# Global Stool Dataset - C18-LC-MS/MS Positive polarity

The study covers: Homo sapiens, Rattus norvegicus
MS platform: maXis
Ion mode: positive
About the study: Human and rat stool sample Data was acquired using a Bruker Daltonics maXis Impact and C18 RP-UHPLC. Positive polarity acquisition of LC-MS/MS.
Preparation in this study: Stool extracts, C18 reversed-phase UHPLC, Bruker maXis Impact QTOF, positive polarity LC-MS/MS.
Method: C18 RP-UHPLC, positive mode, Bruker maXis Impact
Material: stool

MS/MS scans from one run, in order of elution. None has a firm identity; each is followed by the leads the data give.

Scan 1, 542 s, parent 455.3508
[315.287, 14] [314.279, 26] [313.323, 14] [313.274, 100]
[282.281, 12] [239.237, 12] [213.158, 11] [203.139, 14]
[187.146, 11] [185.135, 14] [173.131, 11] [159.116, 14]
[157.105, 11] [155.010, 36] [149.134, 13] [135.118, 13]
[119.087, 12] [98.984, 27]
Tentative composition C30H47O3+. This scan alone may not settle the call. Estimated probability 0.85.

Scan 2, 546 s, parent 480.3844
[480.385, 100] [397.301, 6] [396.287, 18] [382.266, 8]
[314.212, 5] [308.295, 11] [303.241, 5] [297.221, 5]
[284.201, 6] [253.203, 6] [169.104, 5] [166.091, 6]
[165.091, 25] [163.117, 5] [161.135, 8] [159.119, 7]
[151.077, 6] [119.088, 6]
Tentative composition C32H50NO2+. This ion alone may not settle the call. Estimated probability 0.51.

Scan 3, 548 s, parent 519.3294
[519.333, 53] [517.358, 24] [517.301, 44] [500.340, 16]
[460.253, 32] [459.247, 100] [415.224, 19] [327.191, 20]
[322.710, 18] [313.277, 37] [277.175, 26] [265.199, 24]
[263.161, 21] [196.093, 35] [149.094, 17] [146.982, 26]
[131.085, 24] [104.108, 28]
Tentative composition C24H50NNaO7P+. What was isolated is the M+1 isotope of that ion. Estimated probability 0.61.

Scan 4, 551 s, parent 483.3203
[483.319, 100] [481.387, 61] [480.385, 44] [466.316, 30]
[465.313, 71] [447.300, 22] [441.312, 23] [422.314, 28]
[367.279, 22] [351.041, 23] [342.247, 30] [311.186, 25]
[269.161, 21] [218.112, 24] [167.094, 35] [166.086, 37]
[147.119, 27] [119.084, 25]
Tentative composition C29H43N2O4+. This scan alone may not settle the call. Estimated probability 0.69.

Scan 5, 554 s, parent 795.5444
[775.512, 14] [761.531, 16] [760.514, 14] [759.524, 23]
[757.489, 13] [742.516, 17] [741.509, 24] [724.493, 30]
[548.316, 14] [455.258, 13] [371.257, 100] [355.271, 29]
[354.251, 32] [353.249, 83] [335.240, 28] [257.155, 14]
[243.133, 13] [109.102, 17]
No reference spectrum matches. No formula scored well. Precursor loses 2 H2O to 759.524, 3 H2O to 741.509. Fragments with one fitting formula: 109.102 C8H13+.

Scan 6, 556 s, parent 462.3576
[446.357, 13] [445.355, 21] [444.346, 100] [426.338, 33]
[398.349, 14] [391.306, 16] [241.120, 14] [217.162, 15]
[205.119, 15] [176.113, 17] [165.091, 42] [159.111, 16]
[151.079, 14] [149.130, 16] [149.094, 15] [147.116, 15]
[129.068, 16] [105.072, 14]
Assigned ions: 444.346 C28H46NO3+, 426.338 C28H44NO2+, 241.120 C16H17O2+, 165.091 C10H13O2+, 147.116 C11H15+, 129.068 C10H9+. Tentative composition C28H48NO4+. Estimated probability 0.77.

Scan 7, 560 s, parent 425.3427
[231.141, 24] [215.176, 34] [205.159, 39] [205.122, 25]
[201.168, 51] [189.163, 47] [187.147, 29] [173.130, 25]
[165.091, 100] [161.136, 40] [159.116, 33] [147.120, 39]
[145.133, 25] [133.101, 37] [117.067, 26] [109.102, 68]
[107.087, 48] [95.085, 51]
Fragment formulas: 205.159 C14H21O+, 189.163 C14H21+, 165.091 C10H13O2+, 133.101 C10H13+, 109.102 C8H13+, 95.085 C7H11+. Tentative composition C29H45O2+. Estimated probability 0.77.

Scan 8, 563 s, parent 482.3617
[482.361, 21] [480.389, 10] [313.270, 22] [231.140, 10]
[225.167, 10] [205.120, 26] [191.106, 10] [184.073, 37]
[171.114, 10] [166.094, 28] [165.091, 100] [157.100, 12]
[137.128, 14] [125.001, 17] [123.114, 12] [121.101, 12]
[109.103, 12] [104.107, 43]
A weak lead: PC O-16:0, C24H52NO6P, [M+H]+. This scan alone may not settle the call. Estimated probability 0.60.

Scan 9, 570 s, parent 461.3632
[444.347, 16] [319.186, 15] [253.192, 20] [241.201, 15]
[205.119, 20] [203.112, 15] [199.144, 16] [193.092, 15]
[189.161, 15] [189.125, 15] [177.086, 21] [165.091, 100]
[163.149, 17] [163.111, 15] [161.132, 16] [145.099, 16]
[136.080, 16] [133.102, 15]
Fragment formulas: 253.192 C19H25+, 165.091 C10H13O2+, 163.149 C12H19+. Tentative composition C29H49O4+.

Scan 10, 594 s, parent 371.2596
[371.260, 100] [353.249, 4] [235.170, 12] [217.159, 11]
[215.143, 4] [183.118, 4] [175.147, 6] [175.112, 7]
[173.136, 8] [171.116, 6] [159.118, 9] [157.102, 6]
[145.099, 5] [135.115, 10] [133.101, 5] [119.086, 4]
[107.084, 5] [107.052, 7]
Main product ions: 235.170 C15H23O2+, 217.159 C15H21O+, 135.115 C10H15+. Tentatively CC(CCC(=O)O)C1CCC2C3=CC=C4CC(=O)CCC4(C)C3CCC21C (C24H34O3, [M+H]+). Estimated probability 0.55.
Ranked candidates for C24H34O3 [M+H]+: CC(CCC(=O)O)C1CCC2C3=CC=C4CC(=O)CCC4(C)C3CCC21C (0.55); other (0.45)

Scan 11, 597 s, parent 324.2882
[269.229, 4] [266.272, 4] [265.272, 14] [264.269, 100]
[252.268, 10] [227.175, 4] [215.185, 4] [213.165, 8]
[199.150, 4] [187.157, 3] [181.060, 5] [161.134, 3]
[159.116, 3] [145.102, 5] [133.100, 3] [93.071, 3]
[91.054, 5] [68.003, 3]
Fragments: 264.269 C18H34N+, 252.268 C17H34N+. Tentative composition C20H38NO2+. Estimated probability 0.54.

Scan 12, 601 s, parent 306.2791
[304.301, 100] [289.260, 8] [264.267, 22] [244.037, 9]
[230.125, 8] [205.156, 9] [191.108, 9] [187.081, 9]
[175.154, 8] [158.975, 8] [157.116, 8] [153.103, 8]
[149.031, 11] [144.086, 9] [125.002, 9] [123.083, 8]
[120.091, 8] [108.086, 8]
Tentative composition C20H36NO+. This scan alone may not settle the call. Much of the strong signal is not assigned to this ion.

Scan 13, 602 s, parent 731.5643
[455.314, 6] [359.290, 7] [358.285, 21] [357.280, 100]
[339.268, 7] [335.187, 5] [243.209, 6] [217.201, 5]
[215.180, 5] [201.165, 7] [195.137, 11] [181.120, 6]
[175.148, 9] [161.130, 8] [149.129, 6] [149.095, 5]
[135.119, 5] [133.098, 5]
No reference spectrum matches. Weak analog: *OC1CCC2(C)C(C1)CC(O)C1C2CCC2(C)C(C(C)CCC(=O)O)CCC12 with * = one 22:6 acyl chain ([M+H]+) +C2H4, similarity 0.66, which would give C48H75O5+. No formula scored well.

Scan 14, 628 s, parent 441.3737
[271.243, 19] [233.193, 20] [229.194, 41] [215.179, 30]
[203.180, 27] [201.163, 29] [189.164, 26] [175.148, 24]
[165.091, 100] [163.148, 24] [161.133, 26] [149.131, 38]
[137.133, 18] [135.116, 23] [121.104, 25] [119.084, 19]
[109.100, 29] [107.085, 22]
Peaks explained: 229.194 C17H25+, 215.179 C16H23+, 165.091 C10H13O2+, 149.131 C11H17+. Likely Soyaspongenol C, CC1(C)C=CC2(C)CCC3(C)C(=CCC4C5(C)CCC(O)C(C)(CO)C5CCC43C)C2C1 (C30H48O2, [M+H]+). Estimated probability 0.74.
Ranked candidates for C30H48O2 [M+H]+: Soyaspongenol C, CC1(C)C=CC2(C)CCC3(C)C(=CCC4C5(C)CCC(O)C(C)(CO)C5CCC43C)C2C1 (0.74); allobetulone, CC1(C)CCC23CCC4(C)C(CCC5C6(C)CCC(=O)C(C)(C)C6CCC54C)C2C1OC3 (0.05); betulone, C=C(C)C1CCC2(CO)CCC3(C)C(CCC4C5(C)CCC(=O)C(C)(C)C5CCC43C)C12 (0.04); other (0.17)

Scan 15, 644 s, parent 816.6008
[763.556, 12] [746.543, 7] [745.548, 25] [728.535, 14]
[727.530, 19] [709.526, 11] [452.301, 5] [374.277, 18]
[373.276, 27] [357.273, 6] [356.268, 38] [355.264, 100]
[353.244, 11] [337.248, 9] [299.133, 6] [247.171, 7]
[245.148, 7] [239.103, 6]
Fragment formulas: 727.530 C48H71O5+, 355.264 C24H35O2+. Tentative composition C48H82NO9+. Estimated probability 0.72.
